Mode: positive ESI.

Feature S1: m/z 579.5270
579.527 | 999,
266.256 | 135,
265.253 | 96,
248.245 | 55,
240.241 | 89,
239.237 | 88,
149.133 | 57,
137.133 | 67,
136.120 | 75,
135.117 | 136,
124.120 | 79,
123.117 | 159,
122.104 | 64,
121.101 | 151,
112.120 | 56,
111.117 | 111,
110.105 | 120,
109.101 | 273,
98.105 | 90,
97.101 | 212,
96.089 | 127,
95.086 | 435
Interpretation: Low-mass fragments fit 149.133 C11H17+, 137.133 C10H17+, 135.117 C10H15+, 123.117 C9H15+, 121.101 C9H13+, 111.117 C8H15+, 109.101 C8H13+, 97.101 C7H13+, 95.086 C7H11+. Formula: undetermined. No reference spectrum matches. It comes off at 17.0 min.

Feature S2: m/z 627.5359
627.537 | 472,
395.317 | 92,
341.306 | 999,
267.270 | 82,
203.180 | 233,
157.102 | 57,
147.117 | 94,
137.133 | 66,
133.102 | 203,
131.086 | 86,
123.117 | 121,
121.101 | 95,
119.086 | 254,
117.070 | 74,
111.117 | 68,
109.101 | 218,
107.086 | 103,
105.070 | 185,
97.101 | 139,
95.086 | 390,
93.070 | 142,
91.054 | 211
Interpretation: Ion formula probably C41H71O4+. It comes off at 17.4 min.
Assigned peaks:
91.054: C7H7+
93.070: C7H9+
95.086: C7H11+
97.101: C7H13+
105.070: C8H9+
107.086: C8H11+
109.101: C8H13+
111.117: C8H15+
117.070: C9H9+
119.086: C9H11+
121.101: C9H13+
123.117: C9H15+
131.086: C10H11+
133.102: C10H13+
137.133: C10H17+
147.117: C11H15+
157.102: C12H13+
203.180: C15H23+
267.270: C18H35O+
341.306: C21H41O3+
395.317: C24H43O4+
627.537: C41H71O4+ (precursor)

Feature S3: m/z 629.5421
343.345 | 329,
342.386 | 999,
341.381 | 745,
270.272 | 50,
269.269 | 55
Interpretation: Ion formula probably C41H71O4+. What was isolated is the M+2 isotope of that ion. It comes off at 17.3 min.

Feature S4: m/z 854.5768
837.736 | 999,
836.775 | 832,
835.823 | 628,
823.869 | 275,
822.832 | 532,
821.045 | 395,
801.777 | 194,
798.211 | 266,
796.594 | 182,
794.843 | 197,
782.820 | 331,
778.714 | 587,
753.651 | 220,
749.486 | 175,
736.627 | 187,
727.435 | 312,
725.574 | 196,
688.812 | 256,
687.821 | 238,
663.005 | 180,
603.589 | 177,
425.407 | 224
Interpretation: Ion formula probably C43H85NO13P+. A better scan would help confirm this. Much of the strong signal is not assigned to this ion. It comes off at 17.0 min.

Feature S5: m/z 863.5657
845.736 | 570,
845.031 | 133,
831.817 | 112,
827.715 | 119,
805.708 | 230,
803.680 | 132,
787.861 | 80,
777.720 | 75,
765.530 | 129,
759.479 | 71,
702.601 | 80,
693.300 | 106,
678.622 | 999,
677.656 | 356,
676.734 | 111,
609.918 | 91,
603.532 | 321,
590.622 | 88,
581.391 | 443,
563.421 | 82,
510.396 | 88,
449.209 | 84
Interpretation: Ion formula probably C45H84O13P+. It comes off at 17.3 min.

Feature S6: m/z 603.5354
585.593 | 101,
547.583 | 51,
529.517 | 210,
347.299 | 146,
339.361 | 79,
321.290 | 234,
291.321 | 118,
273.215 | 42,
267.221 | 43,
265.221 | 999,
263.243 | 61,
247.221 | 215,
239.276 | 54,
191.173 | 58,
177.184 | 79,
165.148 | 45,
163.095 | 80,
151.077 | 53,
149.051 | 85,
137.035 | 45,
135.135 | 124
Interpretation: Ion formula probably C39H71O4+. A better scan would help confirm this. Much of the strong signal is not assigned to this ion. It comes off at 17.4 min.

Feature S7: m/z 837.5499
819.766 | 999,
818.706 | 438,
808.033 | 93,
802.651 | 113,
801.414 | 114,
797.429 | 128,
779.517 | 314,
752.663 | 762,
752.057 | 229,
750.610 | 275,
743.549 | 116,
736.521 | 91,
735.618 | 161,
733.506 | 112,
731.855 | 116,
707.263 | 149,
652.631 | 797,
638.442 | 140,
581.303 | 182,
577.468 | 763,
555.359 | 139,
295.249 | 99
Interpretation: Ion formula probably C43H82O13P+. Another ion of the same compound would help confirm this. Much of the strong signal is not assigned to this ion. It comes off at 16.9 min.

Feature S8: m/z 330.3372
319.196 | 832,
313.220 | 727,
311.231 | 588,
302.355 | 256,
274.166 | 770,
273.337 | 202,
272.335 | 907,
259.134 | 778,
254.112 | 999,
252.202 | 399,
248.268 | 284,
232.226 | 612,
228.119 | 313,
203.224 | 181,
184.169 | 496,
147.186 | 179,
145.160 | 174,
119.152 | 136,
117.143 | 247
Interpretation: Ion formula probably C20H44NO2+. Much of the strong signal is not assigned to this ion. It comes off at 17.2 min.

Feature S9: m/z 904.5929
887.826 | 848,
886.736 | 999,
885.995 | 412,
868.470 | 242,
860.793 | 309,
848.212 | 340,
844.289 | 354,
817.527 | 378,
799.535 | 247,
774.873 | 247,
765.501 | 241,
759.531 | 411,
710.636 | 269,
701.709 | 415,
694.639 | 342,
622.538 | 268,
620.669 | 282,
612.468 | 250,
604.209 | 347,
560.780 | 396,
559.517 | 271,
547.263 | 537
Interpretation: Ion formula probably C47H87NO13P+. A better scan would help confirm this. It comes off at 17.2 min.

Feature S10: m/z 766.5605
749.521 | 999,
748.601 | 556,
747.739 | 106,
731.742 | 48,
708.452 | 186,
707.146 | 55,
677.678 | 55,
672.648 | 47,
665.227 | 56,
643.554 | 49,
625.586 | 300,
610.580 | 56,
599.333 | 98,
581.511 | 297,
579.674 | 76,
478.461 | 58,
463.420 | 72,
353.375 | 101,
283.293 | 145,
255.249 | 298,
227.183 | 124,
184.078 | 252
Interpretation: Ion formula probably C40H81NO10P+. It comes off at 17.3 min.

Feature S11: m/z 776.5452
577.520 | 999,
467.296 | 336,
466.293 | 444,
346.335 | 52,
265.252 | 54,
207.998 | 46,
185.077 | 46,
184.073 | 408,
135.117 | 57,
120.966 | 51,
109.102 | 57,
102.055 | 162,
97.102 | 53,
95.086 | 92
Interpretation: Likely formula C41H78NO10P ([M+H]+, ion C41H79NO10P+). It comes off at 17.5 min.
Assigned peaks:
95.086: C7H11+
97.102: C7H13+
102.055: C4H8NO2+
109.102: C8H13+
135.117: C10H15+
184.073: C5H15NO4P+
466.293: C22H45NO7P+
577.520: C37H69O4+
Ranked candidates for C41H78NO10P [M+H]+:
CCCCCCCCC=CCCCCCCCC(=O)OC(COC(=O)CCCCCCCCCCCCCCC)COP(=O)(O)OCCNCC(=O)O (44%)
something else (56%)

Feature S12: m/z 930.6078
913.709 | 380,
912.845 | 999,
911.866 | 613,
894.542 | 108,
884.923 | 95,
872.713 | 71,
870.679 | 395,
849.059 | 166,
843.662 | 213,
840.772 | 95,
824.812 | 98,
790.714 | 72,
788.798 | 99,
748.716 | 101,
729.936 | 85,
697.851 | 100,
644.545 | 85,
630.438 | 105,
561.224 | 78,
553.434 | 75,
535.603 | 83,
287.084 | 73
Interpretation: Ion formula probably C49H89NO13P+. Much of the strong signal is not assigned to this ion. It comes off at 17.5 min.

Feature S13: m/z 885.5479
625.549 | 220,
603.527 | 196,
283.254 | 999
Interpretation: Likely formula C45H83O13P ([M+Na]+, ion C45H83NaO13P+). A better scan would help confirm this. It comes off at 17.1 min.

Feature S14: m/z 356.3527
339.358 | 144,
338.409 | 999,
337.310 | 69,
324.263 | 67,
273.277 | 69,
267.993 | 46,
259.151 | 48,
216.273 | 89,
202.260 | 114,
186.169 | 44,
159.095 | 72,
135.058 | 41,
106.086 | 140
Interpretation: Ion formula probably C22H46NO2+. Much of the strong signal is not assigned to this ion. It comes off at 17.0 min.

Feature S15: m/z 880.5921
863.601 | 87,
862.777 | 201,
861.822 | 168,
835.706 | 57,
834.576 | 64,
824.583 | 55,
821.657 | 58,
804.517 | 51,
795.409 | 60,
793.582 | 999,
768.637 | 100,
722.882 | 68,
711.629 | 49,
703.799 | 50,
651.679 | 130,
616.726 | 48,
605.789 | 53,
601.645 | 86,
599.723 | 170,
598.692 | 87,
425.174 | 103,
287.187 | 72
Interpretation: Ion formula probably C45H87NO13P+. A better scan would help confirm this. It comes off at 17.2 min.
Assigned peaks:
287.187: C15H27O5+

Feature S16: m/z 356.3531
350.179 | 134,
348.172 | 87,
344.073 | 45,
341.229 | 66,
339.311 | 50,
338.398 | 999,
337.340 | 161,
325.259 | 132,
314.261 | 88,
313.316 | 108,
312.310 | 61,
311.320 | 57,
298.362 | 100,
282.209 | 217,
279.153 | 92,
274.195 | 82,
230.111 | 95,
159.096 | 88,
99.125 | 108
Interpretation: Ion formula probably C22H46NO2+. Much of the strong signal is not assigned to this ion. It comes off at 17.7 min.

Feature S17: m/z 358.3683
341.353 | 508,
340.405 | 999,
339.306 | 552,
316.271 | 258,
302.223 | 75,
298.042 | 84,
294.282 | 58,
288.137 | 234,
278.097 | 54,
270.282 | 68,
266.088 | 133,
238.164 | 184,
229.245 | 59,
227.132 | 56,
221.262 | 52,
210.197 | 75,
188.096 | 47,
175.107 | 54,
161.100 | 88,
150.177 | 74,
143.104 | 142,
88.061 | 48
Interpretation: Ion formula probably C22H48NO2+. It comes off at 17.5 min.

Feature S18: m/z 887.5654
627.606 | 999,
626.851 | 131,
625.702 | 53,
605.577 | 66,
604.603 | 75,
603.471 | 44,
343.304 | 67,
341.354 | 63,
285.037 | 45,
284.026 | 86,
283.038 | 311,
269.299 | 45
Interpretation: Probably PI 38:4, C47H83O13P, as [M+H]+. A better scan would help confirm this. It comes off at 17.3 min.
Assigned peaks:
283.038: C12H12O6P+
285.037: C8H14O9P+
627.606: C43H79O2+

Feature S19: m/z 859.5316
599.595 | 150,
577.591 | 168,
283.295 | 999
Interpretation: Ion formula probably C43H81NaO13P+. A better scan would help confirm this. Much of the strong signal is not assigned to this ion. It comes off at 16.9 min.

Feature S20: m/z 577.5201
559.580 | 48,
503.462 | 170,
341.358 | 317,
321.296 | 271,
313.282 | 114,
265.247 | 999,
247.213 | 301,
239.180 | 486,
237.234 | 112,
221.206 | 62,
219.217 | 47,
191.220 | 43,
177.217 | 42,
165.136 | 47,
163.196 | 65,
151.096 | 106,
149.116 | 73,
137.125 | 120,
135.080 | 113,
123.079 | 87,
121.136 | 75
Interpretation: Ion formula probably C37H69O4+. A better scan would help confirm this. Much of the strong signal is not assigned to this ion. It comes off at 17.4 min.

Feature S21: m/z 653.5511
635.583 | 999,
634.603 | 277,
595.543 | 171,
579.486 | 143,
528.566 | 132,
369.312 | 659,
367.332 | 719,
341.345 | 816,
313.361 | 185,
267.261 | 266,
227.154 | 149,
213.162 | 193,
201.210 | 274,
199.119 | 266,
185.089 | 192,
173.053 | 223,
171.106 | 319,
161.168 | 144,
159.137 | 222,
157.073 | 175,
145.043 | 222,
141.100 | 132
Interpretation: Composition C43H73O4+; not identified further. A better scan would help confirm this. Much of the strong signal is not assigned to this ion. It comes off at 17.5 min.

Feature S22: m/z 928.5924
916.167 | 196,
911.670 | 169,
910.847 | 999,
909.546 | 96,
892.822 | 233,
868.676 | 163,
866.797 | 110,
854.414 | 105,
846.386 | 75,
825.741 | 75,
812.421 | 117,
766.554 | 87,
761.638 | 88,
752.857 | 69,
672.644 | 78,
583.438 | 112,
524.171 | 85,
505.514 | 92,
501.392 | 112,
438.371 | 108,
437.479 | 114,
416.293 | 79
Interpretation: Ion formula probably C49H87NO13P+. It comes off at 16.9 min.

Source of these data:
Species: Homo sapiens
Acquired on: LTQ Orbitrap Velos
Study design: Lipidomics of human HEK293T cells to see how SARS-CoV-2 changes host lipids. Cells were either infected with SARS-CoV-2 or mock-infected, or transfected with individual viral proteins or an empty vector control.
Treatment: viral protein NSP5 C145A mutant plasmid
Strain: HEK293T
Time: 48 h
Material: cells
Project: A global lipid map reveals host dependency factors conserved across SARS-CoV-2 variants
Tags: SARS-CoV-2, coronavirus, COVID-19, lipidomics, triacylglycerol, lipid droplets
